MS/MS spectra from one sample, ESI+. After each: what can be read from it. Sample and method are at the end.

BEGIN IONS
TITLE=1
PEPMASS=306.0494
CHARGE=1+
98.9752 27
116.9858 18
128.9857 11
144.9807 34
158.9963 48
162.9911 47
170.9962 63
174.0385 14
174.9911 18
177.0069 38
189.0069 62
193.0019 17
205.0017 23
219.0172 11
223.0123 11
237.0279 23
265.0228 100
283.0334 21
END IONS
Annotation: Reads as metal adduct ion. Elutes at 0.3 min.

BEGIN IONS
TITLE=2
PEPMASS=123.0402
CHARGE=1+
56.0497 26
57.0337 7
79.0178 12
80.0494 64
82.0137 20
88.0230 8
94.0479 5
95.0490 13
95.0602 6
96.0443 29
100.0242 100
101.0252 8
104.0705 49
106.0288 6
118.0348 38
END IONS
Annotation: Probably not a sample metabolite as such: magnesium adduct ion, MgC4H7N2O+. This scan alone may not settle the call. Elutes at 0.3 min.

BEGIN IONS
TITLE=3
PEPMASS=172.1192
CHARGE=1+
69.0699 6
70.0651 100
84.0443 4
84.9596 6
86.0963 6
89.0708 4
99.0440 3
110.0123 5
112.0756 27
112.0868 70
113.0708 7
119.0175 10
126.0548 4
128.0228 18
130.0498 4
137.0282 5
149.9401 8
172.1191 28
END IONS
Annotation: Ion C6H14N5O+, likely [M+H]+ of C6H13N5O; structure open. Elutes at 0.4 min.
Peak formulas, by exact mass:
  m/z 172.1191 C6H14N5O+ (precursor)
  m/z 113.0708 C5H9N2O+ (CH5N3 lost)
  m/z 112.0868 C5H10N3+ (CH4N2O lost)
  m/z 89.0708 C3H9N2O+ (C3H5N3 lost)
  m/z 84.0443 C4H6NO+ (C2H8N4 lost)
  m/z 70.0651 C4H8N+

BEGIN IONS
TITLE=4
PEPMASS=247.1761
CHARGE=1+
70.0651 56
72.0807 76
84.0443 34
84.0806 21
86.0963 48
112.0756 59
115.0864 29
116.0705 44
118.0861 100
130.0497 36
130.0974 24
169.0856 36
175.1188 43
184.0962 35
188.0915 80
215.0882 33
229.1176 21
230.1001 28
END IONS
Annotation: Best ion formula, uncertain: C10H23N4O3+. This ion alone may not settle the call. Elutes at 0.4 min.
Peak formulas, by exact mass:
  m/z 175.1188 C6H15N4O2+ (C4H8O lost)
  m/z 130.0974 C5H12N3O+
  m/z 130.0497 C5H8NO3+
  m/z 118.0861 C5H12NO2+
  m/z 116.0705 C5H10NO2+
  m/z 115.0864 C5H11N2O+
  m/z 112.0756 C6H10NO+
  m/z 86.0963 C5H12N+
  m/z 84.0806 C5H10N+
  m/z 84.0443 C4H6NO+
  m/z 72.0807 C4H10N+
  m/z 70.0651 C4H8N+

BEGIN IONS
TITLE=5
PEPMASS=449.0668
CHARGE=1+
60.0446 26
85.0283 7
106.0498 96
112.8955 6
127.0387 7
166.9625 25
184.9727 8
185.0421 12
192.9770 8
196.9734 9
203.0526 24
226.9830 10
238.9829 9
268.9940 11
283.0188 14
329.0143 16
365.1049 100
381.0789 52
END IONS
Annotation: Fragments with one fitting formula: 127.0387 C6H7O3+, 106.0498 C3H8NO3+, 85.0283 C4H5O2+, 60.0446 C2H6NO+. Elutes at 0.3 min.

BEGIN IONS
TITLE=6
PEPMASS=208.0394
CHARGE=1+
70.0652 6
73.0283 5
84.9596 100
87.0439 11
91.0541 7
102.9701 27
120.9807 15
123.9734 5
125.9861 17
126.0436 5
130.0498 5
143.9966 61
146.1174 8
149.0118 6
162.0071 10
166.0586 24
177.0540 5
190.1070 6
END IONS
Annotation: Probably not a sample metabolite as such: calcium adduct ion, CaC7H10N3O2+. This scan alone may not settle the call. Elutes at 0.3 min.

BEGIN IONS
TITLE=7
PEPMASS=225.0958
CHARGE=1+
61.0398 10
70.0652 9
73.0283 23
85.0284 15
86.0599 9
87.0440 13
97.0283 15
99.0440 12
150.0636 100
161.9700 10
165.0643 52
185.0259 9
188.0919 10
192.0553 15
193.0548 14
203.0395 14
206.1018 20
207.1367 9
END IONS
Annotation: Best ion formula, uncertain: C7H14N4NaO3+. This scan alone may not settle the call. Elutes at 0.3 min.
Peak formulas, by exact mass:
  m/z 150.0636 C5H9N3NaO+ (C2H5NO2 lost)
  m/z 99.0440 C5H7O2+
  m/z 97.0283 C5H5O2+
  m/z 87.0440 C4H7O2+
  m/z 86.0599 C4H8NO+
  m/z 85.0284 C4H5O2+
  m/z 73.0283 C3H5O2+
  m/z 70.0652 C4H8N+

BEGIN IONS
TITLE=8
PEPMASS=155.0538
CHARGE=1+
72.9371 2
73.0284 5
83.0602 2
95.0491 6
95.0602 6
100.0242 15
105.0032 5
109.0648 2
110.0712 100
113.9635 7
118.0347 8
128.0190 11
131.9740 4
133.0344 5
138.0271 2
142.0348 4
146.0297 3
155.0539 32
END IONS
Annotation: Best ion formula, uncertain: C3H8N4NaO2+. Some main peaks are unassigned, so the spectrum may be mixed. Elutes at 0.3 min.

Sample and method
Acquired on: Q Exactive
Preparation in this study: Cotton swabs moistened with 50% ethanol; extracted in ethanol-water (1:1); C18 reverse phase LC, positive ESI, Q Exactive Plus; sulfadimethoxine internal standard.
Run type: pooled QC
Method: C18 positive ESI Q Exactive Plus
Data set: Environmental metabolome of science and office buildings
